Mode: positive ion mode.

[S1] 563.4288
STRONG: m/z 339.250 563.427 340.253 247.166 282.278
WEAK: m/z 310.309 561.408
Tentative composition C32H60NaO6+. This scan alone may not settle the call. RT 9.1 min.

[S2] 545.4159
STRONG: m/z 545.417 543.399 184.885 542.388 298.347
Tentative composition C32H58NaO5+. This ion alone may not settle the call. RT 9.3 min.

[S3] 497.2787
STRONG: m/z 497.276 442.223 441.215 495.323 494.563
Ion C24H41N4O5S+, likely [M+H]+ of C24H40N4O5S; structure open. This scan alone may not settle the call. RT 8.6 min.
Chance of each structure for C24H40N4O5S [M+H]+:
  Cc1c(C)c(S(=O)(=O)NC(N)=NCCCC(N)C(=O)OC(C)(C)C)c(C)c2c1OC(C)(C)CC2: 0.37
  Cc1c(C)c(S(=O)(=O)NC(N)=NCCCCNC(=O)OC(C)(C)C)c(C)c2c1OC(C)(C)CC2: 0.04
  other: 0.59
Peaks:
  m/z 497.276 C24H41N4O5S+ precursor
  m/z 441.215 C20H33N4O5S+ (C4H8 lost)

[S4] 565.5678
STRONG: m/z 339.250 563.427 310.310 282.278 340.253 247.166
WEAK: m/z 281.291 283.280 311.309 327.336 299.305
The ion is C36H73N2O2+. Much of the strong signal is not assigned to this ion. RT 9.1 min.

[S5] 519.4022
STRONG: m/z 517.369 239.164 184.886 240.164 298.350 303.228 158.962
Tentative composition C32H55O5+. This scan alone may not settle the call. Much of the strong signal is not assigned to this ion. RT 9.7 min.

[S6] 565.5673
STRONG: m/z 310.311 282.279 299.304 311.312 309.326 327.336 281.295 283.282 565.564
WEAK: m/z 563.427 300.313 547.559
The ion is C36H73N2O2+. Class: Fatty Acyls. RT 9.5 min.
Peaks:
  m/z 565.564 C36H73N2O2+ precursor
  m/z 327.336 C20H43N2O+
  m/z 309.326 C20H41N2+
  m/z 299.304 C18H39N2O+
  m/z 282.279 C18H36NO+
  m/z 281.295 C18H37N2+

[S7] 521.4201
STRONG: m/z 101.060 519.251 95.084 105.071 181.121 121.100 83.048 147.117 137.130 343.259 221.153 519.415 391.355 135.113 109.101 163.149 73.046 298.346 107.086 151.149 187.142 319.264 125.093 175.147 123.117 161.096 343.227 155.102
Tentative composition C32H57O5+. RT 9.0 min.
Peaks:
  m/z 391.355 C26H47O2+ (C6H10O3 lost)
  m/z 319.264 C21H35O2+
  m/z 221.153 C14H21O2+
  m/z 181.121 C11H17O2+
  m/z 175.147 C13H19+
  m/z 161.096 C11H13O+
  m/z 151.149 C11H19+
  m/z 147.117 C11H15+
  m/z 137.130 C10H17+
  m/z 125.093 C8H13O+
  m/z 123.117 C9H15+
  m/z 121.100 C9H13+
  m/z 109.101 C8H13+
  m/z 107.086 C8H11+
  m/z 101.060 C5H9O2+
  m/z 95.084 C7H11+
  m/z 83.048 C5H7O+

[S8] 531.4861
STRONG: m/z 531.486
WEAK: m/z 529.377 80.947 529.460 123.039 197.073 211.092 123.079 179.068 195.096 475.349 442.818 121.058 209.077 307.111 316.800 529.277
The ion is C32H64N2NaO2+. This ion alone may not settle the call. RT 11.2 min.

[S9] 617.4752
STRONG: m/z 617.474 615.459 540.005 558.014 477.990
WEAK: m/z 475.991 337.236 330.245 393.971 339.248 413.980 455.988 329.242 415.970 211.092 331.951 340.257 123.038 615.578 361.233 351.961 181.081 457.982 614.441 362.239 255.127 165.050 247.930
Tentative composition C36H66NaO6+. This scan alone may not settle the call. RT 9.6 min.

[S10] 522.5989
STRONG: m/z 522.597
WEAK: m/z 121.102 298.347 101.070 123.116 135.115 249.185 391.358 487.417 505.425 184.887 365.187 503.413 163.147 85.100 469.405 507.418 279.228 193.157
The ion is C36H76N+. This scan alone may not settle the call. RT 9.3 min.

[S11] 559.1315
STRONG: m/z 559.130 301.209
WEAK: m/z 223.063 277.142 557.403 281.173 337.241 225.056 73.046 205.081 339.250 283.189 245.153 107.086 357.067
Reads as siloxane background ion. This scan alone may not settle the call. RT 9.0 min.

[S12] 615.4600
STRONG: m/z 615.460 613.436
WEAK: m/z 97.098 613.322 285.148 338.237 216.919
Tentative composition C36H64NaO6+. This scan alone may not settle the call. RT 9.3 min.

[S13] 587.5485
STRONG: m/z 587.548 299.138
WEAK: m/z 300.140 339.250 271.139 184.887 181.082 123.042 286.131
Tentative composition C36H72N2NaO2+. This ion alone may not settle the call. RT 9.6 min.

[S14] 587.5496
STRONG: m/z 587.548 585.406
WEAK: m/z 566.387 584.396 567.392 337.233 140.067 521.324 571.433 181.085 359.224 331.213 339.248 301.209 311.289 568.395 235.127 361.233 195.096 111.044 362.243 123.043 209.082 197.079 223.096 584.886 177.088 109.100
Tentative composition C36H72N2NaO2+. This ion alone may not settle the call. RT 8.9 min.

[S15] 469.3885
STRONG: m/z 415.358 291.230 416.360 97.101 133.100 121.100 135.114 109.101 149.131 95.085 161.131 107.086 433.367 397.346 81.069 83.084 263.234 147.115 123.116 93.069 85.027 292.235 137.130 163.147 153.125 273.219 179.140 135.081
Tentative composition C28H53O5+. RT 9.0 min.
Peaks:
  m/z 433.367 C28H49O3+ (2 H2O lost)
  m/z 415.358 C28H47O2+ (3 H2O lost)
  m/z 397.346 C28H45O+ (H8O4 lost)
  m/z 263.234 C18H31O+
  m/z 179.140 C12H19O+
  m/z 163.147 C12H19+
  m/z 161.131 C12H17+
  m/z 153.125 C10H17O+
  m/z 149.131 C11H17+
  m/z 147.115 C11H15+
  m/z 137.130 C10H17+
  m/z 135.114 C10H15+
  m/z 133.100 C10H13+
  m/z 123.116 C9H15+
  m/z 121.100 C9H13+
  m/z 109.101 C8H13+
  m/z 107.086 C8H11+
  m/z 97.101 C7H13+
  m/z 95.085 C7H11+
  m/z 93.069 C7H9+
  m/z 85.027 C4H5O2+
  m/z 83.084 C6H11+
  m/z 81.069 C6H9+

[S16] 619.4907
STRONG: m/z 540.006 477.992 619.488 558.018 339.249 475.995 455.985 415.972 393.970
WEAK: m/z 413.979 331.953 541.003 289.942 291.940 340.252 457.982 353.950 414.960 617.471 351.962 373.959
Tentative composition C36H68NaO6+. This ion alone may not settle the call. Much of the strong signal is not assigned to this ion. RT 9.9 min.

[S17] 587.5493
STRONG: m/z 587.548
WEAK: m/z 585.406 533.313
The ion is C36H72N2NaO2+. This ion alone may not settle the call. RT 8.7 min.

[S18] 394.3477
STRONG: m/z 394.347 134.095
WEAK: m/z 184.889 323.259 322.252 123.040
Tentatively DODPA, CC(C)(C)CC(C)(C)c1ccc(Nc2ccc(C(C)(C)CC(C)(C)C)cc2)cc1 (C28H43N, [M+H]+). RT 10.5 min.
Chance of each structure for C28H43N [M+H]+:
  DODPA, CC(C)(C)CC(C)(C)c1ccc(Nc2ccc(C(C)(C)CC(C)(C)C)cc2)cc1: 0.57
  CCC(C)(C)C(C)(C)c1ccc(Nc2ccc(C(C)(C)C(C)(C)CC)cc2)cc1: 0.03
  other: 0.40
Peaks:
  m/z 394.347 C28H44N+ precursor
  m/z 322.252 C23H32N+ (C5H12 lost)
  m/z 134.095 C9H12N+

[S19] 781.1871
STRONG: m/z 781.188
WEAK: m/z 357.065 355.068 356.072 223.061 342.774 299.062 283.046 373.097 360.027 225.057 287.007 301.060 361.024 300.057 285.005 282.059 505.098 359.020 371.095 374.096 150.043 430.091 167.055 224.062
Reads as siloxane background ion. RT 10.6 min.

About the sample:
Sample origin: Homo sapiens
Acquired on: maXis
Preparation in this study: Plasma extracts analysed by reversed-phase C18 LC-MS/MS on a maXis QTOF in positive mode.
Material: blood plasma
Method: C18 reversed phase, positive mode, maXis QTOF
Study: ONR - Human-Plasma - QTOF
